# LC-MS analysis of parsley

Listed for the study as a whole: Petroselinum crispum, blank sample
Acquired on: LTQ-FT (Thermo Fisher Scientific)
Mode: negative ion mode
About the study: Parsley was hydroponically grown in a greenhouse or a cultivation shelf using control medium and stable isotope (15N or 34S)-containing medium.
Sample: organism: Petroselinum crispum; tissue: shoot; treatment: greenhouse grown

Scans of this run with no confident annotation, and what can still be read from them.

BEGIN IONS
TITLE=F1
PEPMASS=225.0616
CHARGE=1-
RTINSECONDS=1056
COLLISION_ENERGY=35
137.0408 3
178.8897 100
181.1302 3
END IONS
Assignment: Ion formula probably C7H13O8-. Some main peaks are unassigned, so the spectrum may be mixed.

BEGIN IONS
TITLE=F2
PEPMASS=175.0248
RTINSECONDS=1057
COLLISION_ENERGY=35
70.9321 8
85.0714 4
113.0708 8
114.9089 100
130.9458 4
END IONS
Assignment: Ion formula probably C6H7O6-. This scan alone may not settle the call. Some main peaks are unassigned, so the spectrum may be mixed. The spectrum may be mixed.

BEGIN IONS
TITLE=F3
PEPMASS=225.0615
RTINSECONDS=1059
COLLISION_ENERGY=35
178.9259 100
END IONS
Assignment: The ion is C7H13O8-. This scan alone may not settle the call. Some main peaks are unassigned, so the spectrum may be mixed.

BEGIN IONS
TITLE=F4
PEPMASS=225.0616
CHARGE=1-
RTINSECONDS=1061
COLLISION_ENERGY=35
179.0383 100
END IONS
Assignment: Ion formula probably C7H13O8-. This ion alone may not settle the call. Some main peaks are unassigned, so the spectrum may be mixed.

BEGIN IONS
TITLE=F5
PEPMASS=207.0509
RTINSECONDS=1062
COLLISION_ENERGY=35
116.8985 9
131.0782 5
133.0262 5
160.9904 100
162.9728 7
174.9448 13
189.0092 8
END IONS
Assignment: Ion formula probably C7H11O7-. Some main peaks are unassigned, so the spectrum may be mixed.

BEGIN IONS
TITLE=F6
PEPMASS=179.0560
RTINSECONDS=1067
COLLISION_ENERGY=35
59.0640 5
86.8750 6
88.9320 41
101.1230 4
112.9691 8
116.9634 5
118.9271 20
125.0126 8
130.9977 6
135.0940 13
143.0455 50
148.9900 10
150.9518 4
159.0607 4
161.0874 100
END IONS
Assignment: Ion formula probably C6H11O6-. Some main peaks are unassigned, so the spectrum may be mixed.

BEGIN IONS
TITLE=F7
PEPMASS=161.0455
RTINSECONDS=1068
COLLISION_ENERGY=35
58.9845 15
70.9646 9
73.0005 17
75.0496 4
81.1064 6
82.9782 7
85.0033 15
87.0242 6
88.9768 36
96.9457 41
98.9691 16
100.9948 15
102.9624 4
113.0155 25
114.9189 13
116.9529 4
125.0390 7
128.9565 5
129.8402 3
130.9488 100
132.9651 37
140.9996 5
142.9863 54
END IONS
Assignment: Ion formula probably C6H9O5-. This scan alone may not settle the call. Some main peaks are unassigned, so the spectrum may be mixed.

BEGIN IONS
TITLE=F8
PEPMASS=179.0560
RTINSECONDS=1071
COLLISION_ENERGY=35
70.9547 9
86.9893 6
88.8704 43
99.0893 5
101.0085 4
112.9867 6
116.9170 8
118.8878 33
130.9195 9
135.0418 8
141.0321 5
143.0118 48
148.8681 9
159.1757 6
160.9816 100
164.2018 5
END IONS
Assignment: Ion formula probably C6H11O6-. This scan alone may not settle the call. Some main peaks are unassigned, so the spectrum may be mixed.

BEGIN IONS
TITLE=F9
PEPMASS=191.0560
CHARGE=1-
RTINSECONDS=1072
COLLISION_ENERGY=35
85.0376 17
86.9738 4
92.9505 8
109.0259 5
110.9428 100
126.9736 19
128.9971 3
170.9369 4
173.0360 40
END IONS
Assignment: Ion formula probably C7H11O6-. Some main peaks are unassigned, so the spectrum may be mixed. The spectrum may be mixed.

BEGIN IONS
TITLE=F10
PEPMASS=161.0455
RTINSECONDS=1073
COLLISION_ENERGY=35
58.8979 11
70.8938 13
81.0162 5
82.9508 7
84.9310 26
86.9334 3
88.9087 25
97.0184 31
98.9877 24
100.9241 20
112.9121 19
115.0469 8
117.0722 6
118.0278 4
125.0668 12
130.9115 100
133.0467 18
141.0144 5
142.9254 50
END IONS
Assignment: Ion formula probably C6H9O5-. Some main peaks are unassigned, so the spectrum may be mixed.

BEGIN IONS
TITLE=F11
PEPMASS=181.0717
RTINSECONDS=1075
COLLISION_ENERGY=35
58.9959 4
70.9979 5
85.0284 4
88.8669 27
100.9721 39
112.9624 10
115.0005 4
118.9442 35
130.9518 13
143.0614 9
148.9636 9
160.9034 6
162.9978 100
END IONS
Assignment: Ion formula probably C6H13O6-. This scan alone may not settle the call. Some main peaks are unassigned, so the spectrum may be mixed.

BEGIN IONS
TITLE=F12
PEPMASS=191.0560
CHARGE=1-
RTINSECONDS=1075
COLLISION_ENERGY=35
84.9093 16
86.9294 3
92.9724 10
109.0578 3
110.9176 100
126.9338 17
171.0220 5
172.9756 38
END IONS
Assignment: Ion formula probably C7H11O6-. Some main peaks are unassigned, so the spectrum may be mixed. The spectrum may be mixed.

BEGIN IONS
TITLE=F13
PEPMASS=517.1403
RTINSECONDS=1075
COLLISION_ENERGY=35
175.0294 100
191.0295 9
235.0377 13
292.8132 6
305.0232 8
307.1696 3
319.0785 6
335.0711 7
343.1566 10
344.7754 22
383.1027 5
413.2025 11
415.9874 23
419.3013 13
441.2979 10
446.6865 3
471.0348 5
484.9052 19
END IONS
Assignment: Ion formula probably C18H29O17-. This scan alone may not settle the call. Some main peaks are unassigned, so the spectrum may be mixed.

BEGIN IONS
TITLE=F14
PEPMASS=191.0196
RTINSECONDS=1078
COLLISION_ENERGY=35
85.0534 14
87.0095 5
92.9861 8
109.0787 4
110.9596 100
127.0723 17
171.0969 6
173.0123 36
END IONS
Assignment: Likely formula C6H8O7 ([M-H]-, ion C6H7O7-). Some main peaks are unassigned, so the spectrum may be mixed. The spectrum may be mixed.

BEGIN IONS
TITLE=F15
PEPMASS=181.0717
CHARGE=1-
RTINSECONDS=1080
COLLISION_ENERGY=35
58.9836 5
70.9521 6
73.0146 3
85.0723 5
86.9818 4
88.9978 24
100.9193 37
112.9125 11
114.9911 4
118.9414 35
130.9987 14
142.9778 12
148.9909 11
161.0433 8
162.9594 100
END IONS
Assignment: Ion formula probably C6H13O6-. Some main peaks are unassigned, so the spectrum may be mixed. The spectrum may be mixed.

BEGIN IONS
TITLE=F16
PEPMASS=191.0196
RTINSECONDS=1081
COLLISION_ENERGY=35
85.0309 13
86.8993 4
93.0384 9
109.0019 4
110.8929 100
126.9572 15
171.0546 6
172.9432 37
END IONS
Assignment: Ion formula probably C6H7O7-. Some main peaks are unassigned, so the spectrum may be mixed. The spectrum may be mixed.

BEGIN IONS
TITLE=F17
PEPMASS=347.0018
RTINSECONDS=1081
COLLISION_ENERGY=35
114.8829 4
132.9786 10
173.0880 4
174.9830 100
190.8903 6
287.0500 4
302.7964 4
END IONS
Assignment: Likely inorganic or metal-containing ion.

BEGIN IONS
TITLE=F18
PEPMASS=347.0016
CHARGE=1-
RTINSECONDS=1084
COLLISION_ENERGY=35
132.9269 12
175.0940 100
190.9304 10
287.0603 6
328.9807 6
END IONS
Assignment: Likely inorganic or metal-containing ion. This scan alone may not settle the call.

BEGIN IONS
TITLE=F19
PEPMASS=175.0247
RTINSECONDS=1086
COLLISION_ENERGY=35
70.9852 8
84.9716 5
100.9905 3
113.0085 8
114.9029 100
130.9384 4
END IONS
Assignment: Ion formula probably C6H7O6-. This scan alone may not settle the call. Some main peaks are unassigned, so the spectrum may be mixed.
